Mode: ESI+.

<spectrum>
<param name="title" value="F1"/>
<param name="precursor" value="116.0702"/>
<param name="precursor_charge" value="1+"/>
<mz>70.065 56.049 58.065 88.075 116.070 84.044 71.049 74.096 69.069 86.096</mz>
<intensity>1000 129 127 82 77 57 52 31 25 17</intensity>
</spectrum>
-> Neutral losses: CH2O2 to 70.065, C2H4O2 to 56.049. Main product ions: 70.065 C4H8N+, 56.049 C3H6N+. Likely Proline, O=C(O)C1CCCN1 (C5H9NO2, [M+H]+). Class: Carboxylic acids and derivatives. Estimated probability 0.70. tR 653 s.
Possible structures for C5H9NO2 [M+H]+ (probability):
- 0.70 Proline, O=C(O)C1CCCN1
- 0.30 none of these

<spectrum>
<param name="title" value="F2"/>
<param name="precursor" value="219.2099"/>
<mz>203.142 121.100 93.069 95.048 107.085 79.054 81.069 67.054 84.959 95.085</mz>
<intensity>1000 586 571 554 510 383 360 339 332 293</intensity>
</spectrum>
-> Assigned ions: 121.100 C9H13+, 107.085 C8H11+, 93.069 C7H9+. Ion formula C16H27+; adduct and structure open. Estimated probability 0.92. tR 187 s.

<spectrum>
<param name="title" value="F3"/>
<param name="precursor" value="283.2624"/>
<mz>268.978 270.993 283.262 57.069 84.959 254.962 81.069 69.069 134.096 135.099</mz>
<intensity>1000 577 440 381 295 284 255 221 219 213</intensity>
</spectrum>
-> Best ion formula, uncertain: C18H35O2+. Another ion of the same compound would help confirm this. tR 655 s.

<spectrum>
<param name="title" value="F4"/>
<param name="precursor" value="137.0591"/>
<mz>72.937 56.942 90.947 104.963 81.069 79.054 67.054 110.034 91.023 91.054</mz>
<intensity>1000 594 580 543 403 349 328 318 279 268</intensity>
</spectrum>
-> Neutral losses: CH2O2 to 91.054. Best ion formula, uncertain: C8H9O2+. The call may need more than this one scan. Much of the strong signal is not assigned to this ion. tR 638 s.

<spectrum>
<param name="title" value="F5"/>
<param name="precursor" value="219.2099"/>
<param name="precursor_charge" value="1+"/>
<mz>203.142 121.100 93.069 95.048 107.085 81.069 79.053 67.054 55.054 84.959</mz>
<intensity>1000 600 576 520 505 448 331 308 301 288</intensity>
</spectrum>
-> Fragment formulas: 121.100 C9H13+, 107.085 C8H11+, 93.069 C7H9+, 81.069 C6H9+. Ion formula C16H27+; adduct and structure open. Estimated probability 0.92. tR 126 s.

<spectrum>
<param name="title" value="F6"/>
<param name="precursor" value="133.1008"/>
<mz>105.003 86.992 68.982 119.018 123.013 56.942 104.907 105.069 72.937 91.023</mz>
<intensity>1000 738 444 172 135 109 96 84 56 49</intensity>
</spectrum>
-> Best ion formula, uncertain: C10H13+. Another ion of the same compound would help confirm this. Much of the strong signal is not assigned to this ion. tR 385 s.

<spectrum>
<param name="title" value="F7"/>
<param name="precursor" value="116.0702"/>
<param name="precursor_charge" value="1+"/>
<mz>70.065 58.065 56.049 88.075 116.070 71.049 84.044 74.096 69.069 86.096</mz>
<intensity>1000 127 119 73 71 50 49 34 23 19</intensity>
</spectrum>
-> Neutral losses: CH2O2 to 70.065, C2H4O2 to 56.049. Fragments: 70.065 C4H8N+, 58.065 C3H8N+, 56.049 C3H6N+. Likely Proline, O=C(O)C1CCCN1 (C5H9NO2, [M+H]+). Class: Carboxylic acids and derivatives. Estimated probability 0.70. tR 676 s.
Possible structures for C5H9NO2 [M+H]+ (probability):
- 0.70 Proline, O=C(O)C1CCCN1
- 0.30 none of these

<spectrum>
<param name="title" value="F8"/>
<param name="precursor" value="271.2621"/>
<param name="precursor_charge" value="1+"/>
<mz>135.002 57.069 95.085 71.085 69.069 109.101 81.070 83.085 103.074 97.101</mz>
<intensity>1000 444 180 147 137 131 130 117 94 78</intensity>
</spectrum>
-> Main product ions: 95.085 C7H11+, 71.085 C5H11+, 69.069 C5H9+, 57.069 C4H9+. Likely formula C17H34O2 ([M+H]+, ion C17H35O2+). Class: Fatty Acyls. Estimated probability 0.97. tR 53 s.

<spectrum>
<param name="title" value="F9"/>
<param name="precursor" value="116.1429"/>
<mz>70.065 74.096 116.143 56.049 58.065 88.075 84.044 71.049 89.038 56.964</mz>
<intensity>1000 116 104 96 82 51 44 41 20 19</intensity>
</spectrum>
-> Neutral losses: C3H6 to 74.096. Assigned ions: 74.096 C4H12N+, 58.065 C3H8N+. Best ion formula, uncertain: C7H18N+. Much of the strong signal is not assigned to this ion. tR 485 s.

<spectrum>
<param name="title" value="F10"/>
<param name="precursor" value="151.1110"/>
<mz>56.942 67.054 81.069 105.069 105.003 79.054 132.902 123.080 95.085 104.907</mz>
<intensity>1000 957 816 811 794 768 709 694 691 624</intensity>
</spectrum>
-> Neutral losses: C2H4 to 123.080, C2H6O to 105.069. Peaks explained: 105.069 C8H9+, 81.069 C6H9+, 79.054 C6H7+, 67.054 C5H7+. Ion formula C10H15O+; adduct and structure open. Estimated probability 0.99. tR 128 s.

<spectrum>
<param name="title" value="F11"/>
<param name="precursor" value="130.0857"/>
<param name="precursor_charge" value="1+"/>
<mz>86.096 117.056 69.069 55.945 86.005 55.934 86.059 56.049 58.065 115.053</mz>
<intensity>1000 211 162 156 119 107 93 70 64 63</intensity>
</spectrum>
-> Neutral losses: CO2 to 86.096. Peaks explained: 86.096 C5H12N+, 69.069 C5H9+. Likely formula C6H11NO2 ([M+H]+, ion C6H12NO2+). Estimated probability 0.78. tR 513 s.

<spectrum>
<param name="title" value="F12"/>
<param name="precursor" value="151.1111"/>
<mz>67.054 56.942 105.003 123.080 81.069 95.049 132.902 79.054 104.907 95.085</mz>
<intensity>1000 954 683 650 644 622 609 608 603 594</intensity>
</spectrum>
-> Neutral losses: C2H4 to 123.080, C4H8 to 95.049. Peaks explained: 123.080 C8H11O+, 67.054 C5H7+. Ion formula C10H15O+; adduct and structure open. tR 164 s.

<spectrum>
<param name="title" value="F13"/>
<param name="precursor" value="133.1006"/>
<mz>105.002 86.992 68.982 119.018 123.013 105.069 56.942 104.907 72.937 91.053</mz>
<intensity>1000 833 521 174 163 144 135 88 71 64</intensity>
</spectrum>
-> Neutral losses: C2H4 to 105.069. Best ion formula, uncertain: C10H13+. The call may need more than this one scan. Much of the strong signal is not assigned to this ion. tR 579 s.

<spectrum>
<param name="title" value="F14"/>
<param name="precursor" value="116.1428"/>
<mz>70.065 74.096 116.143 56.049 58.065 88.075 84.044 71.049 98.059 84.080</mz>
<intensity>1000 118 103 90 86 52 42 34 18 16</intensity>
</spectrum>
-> Neutral losses: C3H6 to 74.096. Assigned ions: 74.096 C4H12N+, 58.065 C3H8N+. Best ion formula, uncertain: C7H18N+. Much of the strong signal is not assigned to this ion. tR 435 s.

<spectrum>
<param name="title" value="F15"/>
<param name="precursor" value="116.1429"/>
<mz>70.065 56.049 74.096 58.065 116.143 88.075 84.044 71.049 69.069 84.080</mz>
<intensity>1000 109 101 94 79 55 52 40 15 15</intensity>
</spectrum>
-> Neutral losses: C3H6 to 74.096. Assigned ions: 74.096 C4H12N+, 58.065 C3H8N+. Best ion formula, uncertain: C7H18N+. Much of the strong signal is not assigned to this ion. tR 523 s.

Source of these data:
MS platform: Orbitrap Fusion Lumos
Run type: blank
Method: C18 HSS T3, positive mode
Dataset: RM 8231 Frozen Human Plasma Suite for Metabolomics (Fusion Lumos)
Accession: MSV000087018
